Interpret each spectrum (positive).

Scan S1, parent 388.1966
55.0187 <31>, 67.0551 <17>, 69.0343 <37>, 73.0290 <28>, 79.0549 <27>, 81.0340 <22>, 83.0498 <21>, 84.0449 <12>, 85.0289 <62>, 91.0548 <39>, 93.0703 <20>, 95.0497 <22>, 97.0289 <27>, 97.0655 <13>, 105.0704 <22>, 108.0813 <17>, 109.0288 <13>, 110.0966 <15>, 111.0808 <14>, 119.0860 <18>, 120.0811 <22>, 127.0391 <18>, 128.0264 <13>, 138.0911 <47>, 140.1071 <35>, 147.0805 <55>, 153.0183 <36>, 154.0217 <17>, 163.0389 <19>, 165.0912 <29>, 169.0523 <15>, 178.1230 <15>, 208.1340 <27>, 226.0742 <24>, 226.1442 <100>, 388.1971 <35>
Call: Precursor loses C6H10O5 to 226.1442, C6H12O6 to 208.1340. Main product ions: 226.1442 C12H20NO3+, 85.0289 C4H5O2+. Ion formula probably C18H30NO8+. Collision energy 27.5.

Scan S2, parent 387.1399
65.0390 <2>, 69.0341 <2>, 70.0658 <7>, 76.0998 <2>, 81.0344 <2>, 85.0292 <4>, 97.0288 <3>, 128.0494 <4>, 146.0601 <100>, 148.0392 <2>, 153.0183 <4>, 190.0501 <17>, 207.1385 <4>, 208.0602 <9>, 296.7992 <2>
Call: Fragment formulas: 208.0602 C10H10NO4+, 190.0501 C10H8NO3+, 146.0601 C9H8NO+. Likely formula C16H19NO9 ([M+NH4]+, ion C16H23N2O9+). Collision energy 27.5.
Ranked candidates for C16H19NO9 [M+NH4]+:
- 0.29 O=C(O)CC1(OC2OC(CO)C(O)C(O)C2O)C(=O)Nc2ccccc21
- 0.18 O=C(O)CC1(O)C(=O)N(C2OC(CO)C(O)C(O)C2O)c2ccccc21
- 0.08 O=C(O)C1=CC(O)c2cccc(OC3OC(CO)C(O)C(O)C3O)c2N1
- 0.45 other

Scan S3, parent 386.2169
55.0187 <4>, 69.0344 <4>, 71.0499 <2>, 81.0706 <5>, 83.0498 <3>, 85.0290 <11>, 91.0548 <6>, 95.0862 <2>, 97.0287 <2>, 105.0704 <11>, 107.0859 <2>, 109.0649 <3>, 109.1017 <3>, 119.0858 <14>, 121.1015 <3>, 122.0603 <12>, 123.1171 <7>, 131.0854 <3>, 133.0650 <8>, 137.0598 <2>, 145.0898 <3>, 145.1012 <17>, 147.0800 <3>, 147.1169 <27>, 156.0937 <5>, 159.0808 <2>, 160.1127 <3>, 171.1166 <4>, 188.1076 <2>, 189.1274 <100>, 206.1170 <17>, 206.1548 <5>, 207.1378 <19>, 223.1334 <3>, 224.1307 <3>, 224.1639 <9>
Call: Fragment formulas: 189.1274 C13H17O+, 147.1169 C11H15+. Likely formula C19H28O7 ([M+NH4]+, ion C19H32NO7+). Collision energy 27.5.
Ranked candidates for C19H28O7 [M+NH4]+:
- 0.21 CC1(C)CC(=O)C=C2C=C(COC3OC(CO)C(O)C(O)C3O)CCC21
- 0.13 CC(=O)C#CC1=C(C)CC(OC2OC(CO)C(O)C(O)C2O)CC1(C)C (in silico)
- 0.66 other

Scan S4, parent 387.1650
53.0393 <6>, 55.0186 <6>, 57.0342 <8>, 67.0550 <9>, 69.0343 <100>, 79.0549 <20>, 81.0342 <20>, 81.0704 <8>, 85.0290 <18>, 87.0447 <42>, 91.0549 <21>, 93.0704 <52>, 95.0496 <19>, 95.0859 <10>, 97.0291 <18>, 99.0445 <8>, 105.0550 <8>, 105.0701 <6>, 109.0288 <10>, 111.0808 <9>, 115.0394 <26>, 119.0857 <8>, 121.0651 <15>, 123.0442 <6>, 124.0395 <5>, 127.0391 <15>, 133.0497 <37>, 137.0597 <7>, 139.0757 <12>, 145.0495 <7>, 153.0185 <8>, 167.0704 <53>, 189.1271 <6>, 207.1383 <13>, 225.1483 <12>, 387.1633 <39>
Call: Fragment formulas: 167.0704 C9H11O3+, 93.0704 C7H9+, 69.0343 C4H5O+. Ion formula probably C18H27O9+. Collision energy 27.5.

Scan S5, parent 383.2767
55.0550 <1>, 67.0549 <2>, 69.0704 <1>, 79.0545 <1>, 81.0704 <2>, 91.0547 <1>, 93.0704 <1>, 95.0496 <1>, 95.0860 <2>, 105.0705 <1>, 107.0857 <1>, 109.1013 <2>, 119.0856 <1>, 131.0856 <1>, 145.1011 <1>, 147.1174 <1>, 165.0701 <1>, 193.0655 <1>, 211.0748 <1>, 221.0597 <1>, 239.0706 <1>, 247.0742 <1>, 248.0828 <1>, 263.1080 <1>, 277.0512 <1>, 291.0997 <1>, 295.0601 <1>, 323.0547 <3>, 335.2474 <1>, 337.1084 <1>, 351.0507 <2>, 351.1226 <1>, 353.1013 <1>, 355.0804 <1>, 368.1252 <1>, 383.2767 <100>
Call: Fragments with one fitting formula: 109.1013 C8H13+, 107.0857 C8H11+, 95.0860 C7H11+, 81.0704 C6H9+, 69.0704 C5H9+. Formula: undetermined. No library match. Collision energy 27.5.

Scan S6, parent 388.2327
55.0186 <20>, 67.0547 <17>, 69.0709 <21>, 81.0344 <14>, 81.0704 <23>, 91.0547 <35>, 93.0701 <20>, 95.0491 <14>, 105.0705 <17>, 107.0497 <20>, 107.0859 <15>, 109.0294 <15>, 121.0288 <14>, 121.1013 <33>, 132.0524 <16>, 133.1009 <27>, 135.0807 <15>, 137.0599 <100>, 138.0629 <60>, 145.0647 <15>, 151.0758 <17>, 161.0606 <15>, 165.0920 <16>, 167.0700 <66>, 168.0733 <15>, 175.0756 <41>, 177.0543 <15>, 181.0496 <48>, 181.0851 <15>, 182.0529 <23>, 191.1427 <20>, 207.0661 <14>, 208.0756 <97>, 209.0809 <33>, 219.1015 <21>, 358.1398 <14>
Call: Ion formula probably C19H34NO7+. Collision energy 27.5.

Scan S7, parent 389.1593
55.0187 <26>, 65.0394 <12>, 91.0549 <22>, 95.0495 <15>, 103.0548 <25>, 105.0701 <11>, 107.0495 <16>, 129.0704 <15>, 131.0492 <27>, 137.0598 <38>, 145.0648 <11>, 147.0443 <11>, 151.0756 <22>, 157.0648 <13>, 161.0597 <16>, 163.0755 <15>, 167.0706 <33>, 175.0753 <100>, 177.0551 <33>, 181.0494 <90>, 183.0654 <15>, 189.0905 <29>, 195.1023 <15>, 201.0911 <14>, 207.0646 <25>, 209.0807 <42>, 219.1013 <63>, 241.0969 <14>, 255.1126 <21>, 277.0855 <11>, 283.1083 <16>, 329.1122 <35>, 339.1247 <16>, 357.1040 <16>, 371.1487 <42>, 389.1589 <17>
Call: Precursor loses H2O to 371.1487. Fragments: 219.1013 C13H15O3+, 181.0494 C9H9O4+, 175.0753 C11H11O2+. Likely Medioresil, COc1cc(C2OCC3C(c4cc(OC)c(O)c(OC)c4)OCC23)ccc1O or a close isomer (C21H24O7, [M+H]+). Collision energy 27.5.
Ranked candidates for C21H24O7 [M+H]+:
- 0.18 Medioresil, COc1cc(C2OCC3C(c4cc(OC)c(O)c(OC)c4)OCC23)ccc1O
- 0.82 other

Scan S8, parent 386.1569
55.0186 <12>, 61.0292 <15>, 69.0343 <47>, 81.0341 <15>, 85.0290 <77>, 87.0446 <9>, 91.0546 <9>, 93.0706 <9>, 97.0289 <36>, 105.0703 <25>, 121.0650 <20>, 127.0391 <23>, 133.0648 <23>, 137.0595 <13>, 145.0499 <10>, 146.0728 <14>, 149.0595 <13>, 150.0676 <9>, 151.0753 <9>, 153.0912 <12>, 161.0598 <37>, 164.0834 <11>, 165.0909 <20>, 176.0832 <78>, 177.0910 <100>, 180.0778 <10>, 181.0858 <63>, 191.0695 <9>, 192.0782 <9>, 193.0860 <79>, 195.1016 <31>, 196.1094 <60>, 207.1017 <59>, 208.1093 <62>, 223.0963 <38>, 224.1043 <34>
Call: Precursor loses C6H10O5 to 224.1043. Fragments with one fitting formula: 153.0912 C9H13O2+, 127.0391 C6H7O3+, 121.0650 C8H9O+, 105.0703 C8H9+, 97.0289 C5H5O2+. Ranked ion formulas (unconfirmed): C19H25NNaO6+ 0.09. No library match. Collision energy 27.5.

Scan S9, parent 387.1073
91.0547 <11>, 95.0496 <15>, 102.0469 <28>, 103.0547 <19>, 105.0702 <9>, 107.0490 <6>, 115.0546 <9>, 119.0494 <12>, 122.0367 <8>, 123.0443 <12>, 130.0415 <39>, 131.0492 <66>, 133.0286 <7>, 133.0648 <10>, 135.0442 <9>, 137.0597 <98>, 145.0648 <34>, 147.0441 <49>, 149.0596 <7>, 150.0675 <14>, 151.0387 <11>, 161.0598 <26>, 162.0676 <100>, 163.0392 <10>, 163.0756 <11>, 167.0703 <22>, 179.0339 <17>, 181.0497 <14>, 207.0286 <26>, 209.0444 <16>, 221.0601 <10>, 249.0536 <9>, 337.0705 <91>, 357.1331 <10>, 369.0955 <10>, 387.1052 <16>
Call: Fragments: 337.0705 C19H13O6+, 137.0597 C8H9O2+. Tentatively Cleomiscosin B, COc1cc(C2Oc3c(c(OC)cc4ccc(=O)oc34)OC2CO)ccc1O or a related isomer (C20H18O8, [M+H]+). Class: Coumarinolignans. Collision energy 27.5.
Ranked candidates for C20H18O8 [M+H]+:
- 0.39 Cleomiscosin B, COc1cc(C2Oc3c(c(OC)cc4ccc(=O)oc34)OC2CO)ccc1O
- 0.35 Cleomiscosin A, COc1cc(C2Oc3c(OC)cc4ccc(=O)oc4c3OC2CO)ccc1O
- 0.26 other

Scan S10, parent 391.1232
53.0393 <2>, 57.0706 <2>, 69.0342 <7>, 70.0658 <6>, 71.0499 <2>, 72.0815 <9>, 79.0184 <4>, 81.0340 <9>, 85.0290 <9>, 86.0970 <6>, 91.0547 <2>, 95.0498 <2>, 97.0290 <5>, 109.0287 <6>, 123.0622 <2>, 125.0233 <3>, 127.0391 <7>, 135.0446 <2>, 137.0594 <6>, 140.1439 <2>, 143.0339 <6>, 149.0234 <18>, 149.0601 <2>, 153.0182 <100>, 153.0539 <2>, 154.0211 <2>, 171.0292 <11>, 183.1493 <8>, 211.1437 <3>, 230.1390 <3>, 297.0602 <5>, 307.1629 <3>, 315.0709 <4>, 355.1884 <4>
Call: Fragments: 171.0292 C7H7O5+, 153.0182 C7H5O4+, 149.0234 C8H5O3+. Tentatively CC(O)COC1OC(COC(=O)c2cc(O)c(O)c(O)c2)C(O)C(O)C1O or a related isomer (C16H22O11, [M+H]+). Class: Benzene and substituted derivatives. Collision energy 27.5.
Ranked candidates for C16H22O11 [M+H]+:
- 0.21 CC(O)COC1OC(COC(=O)c2cc(O)c(O)c(O)c2)C(O)C(O)C1O
- 0.05 CC(CO)OC1OC(COC(=O)c2cc(O)c(O)c(O)c2)C(O)C(O)C1O (in silico)
- 0.74 other

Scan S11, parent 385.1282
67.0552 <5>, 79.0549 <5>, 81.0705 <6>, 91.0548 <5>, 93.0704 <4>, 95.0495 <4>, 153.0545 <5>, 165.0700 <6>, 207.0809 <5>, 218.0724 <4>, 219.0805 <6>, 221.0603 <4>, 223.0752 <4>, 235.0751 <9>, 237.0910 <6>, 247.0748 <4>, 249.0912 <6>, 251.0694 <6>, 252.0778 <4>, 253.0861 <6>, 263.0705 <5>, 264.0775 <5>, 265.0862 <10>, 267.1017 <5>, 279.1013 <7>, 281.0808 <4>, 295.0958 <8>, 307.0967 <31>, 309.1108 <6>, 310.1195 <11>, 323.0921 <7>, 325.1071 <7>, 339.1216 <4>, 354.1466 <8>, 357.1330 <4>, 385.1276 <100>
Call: Precursor loses CO to 357.1330, C2H4O2 to 325.1071, C5H8O4 to 253.0861, C6H10O5 to 223.0752. Fragment formulas: 323.0921 C19H15O5+, 307.0967 C19H15O4+, 265.0862 C17H13O3+, 235.0751 C16H11O2+. Likely formula C21H20O7 ([M+H]+, ion C21H21O7+). Collision energy 27.5.
Ranked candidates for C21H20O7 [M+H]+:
- 0.11 COc1cc(-c2c3c(cc4c2OCO4)CC2COC(=O)C2C3)cc(OC)c1O
- 0.11 COc1cc2c(c(OC)c1O)-c1cc3c(cc1CC1COC(=O)C1C2)OCO3
- 0.78 other

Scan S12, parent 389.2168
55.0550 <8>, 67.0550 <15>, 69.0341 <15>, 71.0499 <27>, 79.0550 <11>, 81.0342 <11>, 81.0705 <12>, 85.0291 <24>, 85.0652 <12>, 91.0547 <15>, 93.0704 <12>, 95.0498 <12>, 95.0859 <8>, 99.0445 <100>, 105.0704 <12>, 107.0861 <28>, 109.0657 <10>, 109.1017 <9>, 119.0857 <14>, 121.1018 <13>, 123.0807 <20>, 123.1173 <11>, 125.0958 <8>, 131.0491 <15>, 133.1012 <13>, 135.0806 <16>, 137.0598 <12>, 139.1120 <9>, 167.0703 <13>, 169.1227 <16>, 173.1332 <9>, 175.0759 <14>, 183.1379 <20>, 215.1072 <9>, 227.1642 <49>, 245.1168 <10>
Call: Precursor loses C6H10O5 to 227.1642. Fragment formulas: 227.1642 C13H23O3+, 99.0445 C5H7O2+. Likely formula C19H32O8 ([M+H]+, ion C19H33O8+). Collision energy 27.5.

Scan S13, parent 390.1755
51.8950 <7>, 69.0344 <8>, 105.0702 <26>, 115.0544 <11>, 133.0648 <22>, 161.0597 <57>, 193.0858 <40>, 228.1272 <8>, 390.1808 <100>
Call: Ranked ion formulas (unconfirmed): C17H28NO9+ 0.89. Under C17H28NO9+: assigned ions: 193.0858 C11H13O3+, 161.0597 C10H9O2+, 133.0648 C9H9O+, 115.0544 C9H7+, 105.0702 C8H9+, 69.0344 C4H5O+. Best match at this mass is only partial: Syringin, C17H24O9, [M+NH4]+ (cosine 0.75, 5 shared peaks). Collision energy 27.5.

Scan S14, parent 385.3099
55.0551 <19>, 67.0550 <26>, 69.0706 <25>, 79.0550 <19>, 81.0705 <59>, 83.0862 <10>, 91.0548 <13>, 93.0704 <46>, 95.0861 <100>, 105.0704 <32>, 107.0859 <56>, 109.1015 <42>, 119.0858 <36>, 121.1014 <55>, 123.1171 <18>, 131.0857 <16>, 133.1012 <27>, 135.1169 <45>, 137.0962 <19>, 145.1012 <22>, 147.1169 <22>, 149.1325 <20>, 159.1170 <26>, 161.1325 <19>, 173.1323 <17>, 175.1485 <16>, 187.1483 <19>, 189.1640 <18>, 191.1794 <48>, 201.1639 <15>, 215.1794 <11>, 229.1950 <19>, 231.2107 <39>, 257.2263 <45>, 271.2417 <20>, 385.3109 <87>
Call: Fragment formulas: 121.1014 C9H13+, 107.0859 C8H11+, 95.0861 C7H11+, 81.0705 C6H9+. Tentatively CCOC(=O)CCC(C)C1CCC2C3CC(O)C4CC(O)CCC4(C)C3CCC12C or a related isomer (C26H44O4, [M+H-2H2O]+). Class: Steroids and steroid derivatives. Collision energy 27.5.
Ranked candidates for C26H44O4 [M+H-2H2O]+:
- 0.32 CCOC(=O)CCC(C)C1CCC2C3CC(O)C4CC(O)CCC4(C)C3CCC12C
- 0.16 CCOC(=O)CCC(C)C1CCC2C3C(O)CC4CC(O)CCC4(C)C3CCC12C
- 0.06 CCOC(=O)CCC(C)C1CCC2C3CCC4CC(O)CCC4(C)C3CC(O)C12C
- 0.04 CCOC1CCC2(C)C(C1)CC(O)C1C2CCC2(C)C(C(C)CCC(=O)O)CCC12
- 0.42 other

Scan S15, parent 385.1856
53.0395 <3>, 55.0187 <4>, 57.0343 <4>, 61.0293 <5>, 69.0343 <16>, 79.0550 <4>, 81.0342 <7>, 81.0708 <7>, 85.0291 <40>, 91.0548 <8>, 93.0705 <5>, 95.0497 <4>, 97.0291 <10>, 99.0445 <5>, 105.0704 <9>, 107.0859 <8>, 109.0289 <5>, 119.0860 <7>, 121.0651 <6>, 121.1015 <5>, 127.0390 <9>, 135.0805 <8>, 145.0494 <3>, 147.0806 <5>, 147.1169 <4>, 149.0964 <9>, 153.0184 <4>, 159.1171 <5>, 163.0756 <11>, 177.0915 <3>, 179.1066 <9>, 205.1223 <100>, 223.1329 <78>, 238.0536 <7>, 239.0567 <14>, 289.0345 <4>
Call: Precursor loses C6H10O5 to 223.1329, C6H12O6 to 205.1223. Main product ions: 223.1329 C13H19O3+, 205.1223 C13H17O2+, 85.0291 C4H5O2+, 69.0343 C4H5O+. Likely formula C19H28O8 ([M+H]+, ion C19H29O8+). Collision energy 27.5.

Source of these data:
Species named by the depositors: Triadica sebifera
Instrument: Q Exactive
Title: Reference metabolome of Triadica sebifera, several tissues, redundant spectra removed
